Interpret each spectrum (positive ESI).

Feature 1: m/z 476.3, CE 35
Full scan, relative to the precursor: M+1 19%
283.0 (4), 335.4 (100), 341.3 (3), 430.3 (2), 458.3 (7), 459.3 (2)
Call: Tentative composition C23H43NO7P+. A better scan would help confirm this. Elutes at 4474 s.

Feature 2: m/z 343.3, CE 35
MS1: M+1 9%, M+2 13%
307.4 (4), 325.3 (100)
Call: Tentative composition C20H39O2S+. This spectrum alone may not be enough to confirm it. (p = 0.64). Elutes at 4482 s.

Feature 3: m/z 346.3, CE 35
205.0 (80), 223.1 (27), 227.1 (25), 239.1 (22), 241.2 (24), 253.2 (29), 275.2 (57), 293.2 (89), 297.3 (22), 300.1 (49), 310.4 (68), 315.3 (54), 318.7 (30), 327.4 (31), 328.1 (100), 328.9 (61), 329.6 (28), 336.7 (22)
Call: Tentative composition C18H36NO5+. This spectrum alone may not be enough to confirm it. Elutes at 4496 s.

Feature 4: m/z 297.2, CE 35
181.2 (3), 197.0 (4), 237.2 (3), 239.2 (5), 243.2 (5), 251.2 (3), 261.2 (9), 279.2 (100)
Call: Tentative composition C18H33O3+. A better scan would help confirm this. Elutes at 4498 s.

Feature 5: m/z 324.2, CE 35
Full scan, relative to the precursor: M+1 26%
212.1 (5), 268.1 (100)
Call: Tentative composition C20H26N3O+. A better scan would help confirm this. Elutes at 4503 s.

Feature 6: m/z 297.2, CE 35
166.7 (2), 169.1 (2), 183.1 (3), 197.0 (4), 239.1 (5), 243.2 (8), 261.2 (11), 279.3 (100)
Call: Tentative composition C18H33O3+. A better scan would help confirm this. Elutes at 4507 s.

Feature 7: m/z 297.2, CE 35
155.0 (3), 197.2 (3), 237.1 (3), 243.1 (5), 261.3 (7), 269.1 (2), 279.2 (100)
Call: Tentative composition C18H33O3+. A better scan would help confirm this. The spectrum may be mixed. Elutes at 4509 s.

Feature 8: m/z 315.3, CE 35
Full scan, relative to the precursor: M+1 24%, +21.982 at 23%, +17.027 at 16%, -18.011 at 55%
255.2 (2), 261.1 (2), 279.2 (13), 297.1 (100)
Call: Tentative composition C18H35O4+. Another ion of the same compound would help confirm this. Elutes at 4511 s.

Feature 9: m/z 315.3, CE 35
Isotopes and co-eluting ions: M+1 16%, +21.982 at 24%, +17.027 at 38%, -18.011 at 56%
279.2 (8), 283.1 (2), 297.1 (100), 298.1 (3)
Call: Tentative composition C18H35O4+. Another ion of the same compound would help confirm this. Elutes at 4512 s.

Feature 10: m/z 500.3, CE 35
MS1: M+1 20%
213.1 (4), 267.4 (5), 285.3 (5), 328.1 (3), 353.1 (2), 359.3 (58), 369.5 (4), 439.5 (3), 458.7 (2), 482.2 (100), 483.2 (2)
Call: Tentative composition C25H43NO7P+. This spectrum alone may not be enough to confirm it. Elutes at 4518 s.

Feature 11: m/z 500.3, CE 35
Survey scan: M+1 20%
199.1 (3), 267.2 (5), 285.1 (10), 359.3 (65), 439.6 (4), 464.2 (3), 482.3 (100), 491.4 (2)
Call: Tentative composition C25H43NO7P+. This spectrum alone may not be enough to confirm it. Elutes at 4519 s.

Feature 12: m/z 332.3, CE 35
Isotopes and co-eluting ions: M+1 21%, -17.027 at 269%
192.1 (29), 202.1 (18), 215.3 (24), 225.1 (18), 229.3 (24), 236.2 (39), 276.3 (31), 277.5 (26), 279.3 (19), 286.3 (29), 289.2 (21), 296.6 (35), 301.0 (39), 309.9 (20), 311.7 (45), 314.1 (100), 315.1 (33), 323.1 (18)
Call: Tentative composition C18H38NO4+. This spectrum alone may not be enough to confirm it. Elutes at 4521 s.

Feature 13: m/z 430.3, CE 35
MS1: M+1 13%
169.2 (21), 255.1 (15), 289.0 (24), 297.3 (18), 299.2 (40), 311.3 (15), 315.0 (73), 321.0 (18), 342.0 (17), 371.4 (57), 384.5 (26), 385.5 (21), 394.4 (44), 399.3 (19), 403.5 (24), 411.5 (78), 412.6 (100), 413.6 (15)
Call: Tentative composition C23H44NO6+. This spectrum alone may not be enough to confirm it. Elutes at 4522 s.

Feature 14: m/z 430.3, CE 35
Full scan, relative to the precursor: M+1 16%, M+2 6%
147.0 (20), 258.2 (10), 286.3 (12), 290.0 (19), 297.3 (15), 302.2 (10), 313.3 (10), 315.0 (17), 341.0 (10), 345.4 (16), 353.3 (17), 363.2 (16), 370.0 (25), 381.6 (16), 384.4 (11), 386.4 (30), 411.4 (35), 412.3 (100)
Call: Tentative composition C23H44NO6+. This spectrum alone may not be enough to confirm it. Elutes at 4523 s.

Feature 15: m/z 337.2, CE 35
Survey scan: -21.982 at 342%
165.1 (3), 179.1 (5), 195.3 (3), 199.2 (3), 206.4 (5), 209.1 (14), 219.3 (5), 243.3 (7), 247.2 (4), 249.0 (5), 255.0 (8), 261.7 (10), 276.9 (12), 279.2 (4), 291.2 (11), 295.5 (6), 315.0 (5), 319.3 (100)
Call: Tentative composition C18H34NaO4+. This spectrum alone may not be enough to confirm it. Elutes at 4525 s.

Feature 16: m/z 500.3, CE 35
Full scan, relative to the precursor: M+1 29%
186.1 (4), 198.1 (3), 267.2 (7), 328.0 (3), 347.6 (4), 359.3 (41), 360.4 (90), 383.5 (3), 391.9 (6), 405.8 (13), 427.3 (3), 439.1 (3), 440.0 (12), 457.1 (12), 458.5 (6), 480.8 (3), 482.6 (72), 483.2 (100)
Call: Tentative composition C25H43NO7P+. This spectrum alone may not be enough to confirm it. Elutes at 4525 s.

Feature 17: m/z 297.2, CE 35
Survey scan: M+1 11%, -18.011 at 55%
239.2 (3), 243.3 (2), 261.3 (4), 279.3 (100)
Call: Tentative composition C18H33O3+. This spectrum alone may not be enough to confirm it. Elutes at 4529 s.

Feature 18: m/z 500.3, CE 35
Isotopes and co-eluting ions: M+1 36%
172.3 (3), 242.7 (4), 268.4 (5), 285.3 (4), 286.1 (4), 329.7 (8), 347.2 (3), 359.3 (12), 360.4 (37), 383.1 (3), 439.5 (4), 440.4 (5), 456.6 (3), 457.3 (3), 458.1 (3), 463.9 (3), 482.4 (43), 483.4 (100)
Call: Tentative composition C25H43NO7P+. This spectrum alone may not be enough to confirm it. Elutes at 4529 s.

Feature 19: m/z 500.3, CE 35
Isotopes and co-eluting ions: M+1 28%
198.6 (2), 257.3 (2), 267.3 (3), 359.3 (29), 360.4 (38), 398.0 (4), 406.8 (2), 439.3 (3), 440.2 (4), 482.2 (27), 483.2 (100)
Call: Tentative composition C25H43NO7P+. This spectrum alone may not be enough to confirm it. Elutes at 4531 s.

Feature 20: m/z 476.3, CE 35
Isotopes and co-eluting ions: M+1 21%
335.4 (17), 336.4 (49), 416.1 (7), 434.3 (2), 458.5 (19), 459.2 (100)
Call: Tentative composition C23H43NO7P+. This spectrum alone may not be enough to confirm it. (p = 0.72). Elutes at 4531 s.

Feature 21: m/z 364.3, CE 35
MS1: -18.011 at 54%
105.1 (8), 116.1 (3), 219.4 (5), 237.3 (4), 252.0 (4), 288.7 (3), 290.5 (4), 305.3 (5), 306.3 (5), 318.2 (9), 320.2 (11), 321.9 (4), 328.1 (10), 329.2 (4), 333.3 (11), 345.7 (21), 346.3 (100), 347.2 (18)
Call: Tentative composition C18H38NO6+. This spectrum alone may not be enough to confirm it. Elutes at 4533 s.

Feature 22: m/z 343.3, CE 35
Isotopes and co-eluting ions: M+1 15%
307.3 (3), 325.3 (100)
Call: Tentative composition C20H39O2S+. This spectrum alone may not be enough to confirm it. Elutes at 4538 s.

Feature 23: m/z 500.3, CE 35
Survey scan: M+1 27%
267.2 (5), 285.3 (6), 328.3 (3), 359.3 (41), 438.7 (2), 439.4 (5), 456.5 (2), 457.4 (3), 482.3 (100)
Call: Tentative composition C25H43NO7P+. This spectrum alone may not be enough to confirm it. Elutes at 4541 s.

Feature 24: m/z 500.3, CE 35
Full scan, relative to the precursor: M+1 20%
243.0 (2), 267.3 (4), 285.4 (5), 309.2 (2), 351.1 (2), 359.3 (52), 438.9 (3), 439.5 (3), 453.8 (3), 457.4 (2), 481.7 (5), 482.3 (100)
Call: Tentative composition C25H43NO7P+. This spectrum alone may not be enough to confirm it. Elutes at 4544 s.

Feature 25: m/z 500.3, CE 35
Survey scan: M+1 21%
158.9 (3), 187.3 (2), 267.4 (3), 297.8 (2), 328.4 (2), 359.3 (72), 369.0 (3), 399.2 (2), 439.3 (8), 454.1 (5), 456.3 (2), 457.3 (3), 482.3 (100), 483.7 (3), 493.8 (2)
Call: Tentatively the lipid LPE 20:5 (C25H42NO7P, [M+H]+). This spectrum alone may not be enough to confirm it. (p = 0.51). Elutes at 4546 s.

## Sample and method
Listed for the study as a whole: food metagenome, blank sample
MS platform: LTQ-FT (Thermo Fisher Scientific)
This injection: food: Cheese (Parmesan); organism: food metagenome
Dataset: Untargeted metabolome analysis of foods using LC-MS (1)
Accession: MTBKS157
